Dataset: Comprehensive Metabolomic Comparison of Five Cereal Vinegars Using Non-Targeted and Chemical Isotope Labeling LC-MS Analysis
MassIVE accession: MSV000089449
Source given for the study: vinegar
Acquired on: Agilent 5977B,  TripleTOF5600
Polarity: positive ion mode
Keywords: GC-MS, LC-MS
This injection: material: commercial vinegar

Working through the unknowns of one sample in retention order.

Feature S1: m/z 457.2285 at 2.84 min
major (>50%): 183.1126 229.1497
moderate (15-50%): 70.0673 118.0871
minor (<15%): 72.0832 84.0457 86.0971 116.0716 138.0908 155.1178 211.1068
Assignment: Composition C20H33N4O8+; not identified further. Some main peaks are unassigned, so the spectrum may be mixed.

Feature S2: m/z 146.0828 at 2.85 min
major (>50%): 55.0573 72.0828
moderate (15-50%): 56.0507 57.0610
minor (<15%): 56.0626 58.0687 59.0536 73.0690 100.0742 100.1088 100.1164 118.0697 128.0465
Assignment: Neutral losses: C2H2O3 to 72.0828. Fragments with one fitting formula: 56.0507 C3H6N+.

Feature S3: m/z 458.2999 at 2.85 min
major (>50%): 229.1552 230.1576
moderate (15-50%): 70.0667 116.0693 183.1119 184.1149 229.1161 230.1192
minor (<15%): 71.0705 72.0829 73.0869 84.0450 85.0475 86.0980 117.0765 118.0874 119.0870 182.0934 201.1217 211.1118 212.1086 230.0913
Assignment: Fragments with one fitting formula: 118.0874 C5H12NO2+, 84.0450 C4H6NO+.

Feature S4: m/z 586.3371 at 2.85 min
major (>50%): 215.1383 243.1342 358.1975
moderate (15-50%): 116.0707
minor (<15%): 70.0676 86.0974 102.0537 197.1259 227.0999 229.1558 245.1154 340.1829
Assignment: Fragments with one fitting formula: 116.0707 C5H10NO2+, 86.0974 C5H12N+.

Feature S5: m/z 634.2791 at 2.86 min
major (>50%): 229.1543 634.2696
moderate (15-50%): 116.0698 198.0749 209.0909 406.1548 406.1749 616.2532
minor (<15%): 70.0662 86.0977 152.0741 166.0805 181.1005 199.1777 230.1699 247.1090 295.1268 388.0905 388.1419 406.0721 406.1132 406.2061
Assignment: Fragments with one fitting formula: 116.0698 C5H10NO2+, 86.0977 C5H12N+, 70.0662 C4H8N+.

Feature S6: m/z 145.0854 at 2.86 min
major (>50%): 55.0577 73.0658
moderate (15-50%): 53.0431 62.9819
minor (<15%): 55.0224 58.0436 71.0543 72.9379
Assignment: Ion formula probably C7H13O3+. The call may need more than this one scan. Some main peaks are unassigned, so the spectrum may be mixed.

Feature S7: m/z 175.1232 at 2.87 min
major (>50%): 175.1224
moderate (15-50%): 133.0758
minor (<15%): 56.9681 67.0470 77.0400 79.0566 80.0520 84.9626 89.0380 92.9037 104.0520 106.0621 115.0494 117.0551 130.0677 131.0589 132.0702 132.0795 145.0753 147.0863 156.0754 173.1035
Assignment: Likely formula C11H14N2 ([M+H]+, ion C11H15N2+).

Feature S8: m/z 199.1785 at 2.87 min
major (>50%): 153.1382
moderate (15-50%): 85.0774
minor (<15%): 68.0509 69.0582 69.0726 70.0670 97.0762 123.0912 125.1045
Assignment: Neutral losses: C2H6O to 153.1382.
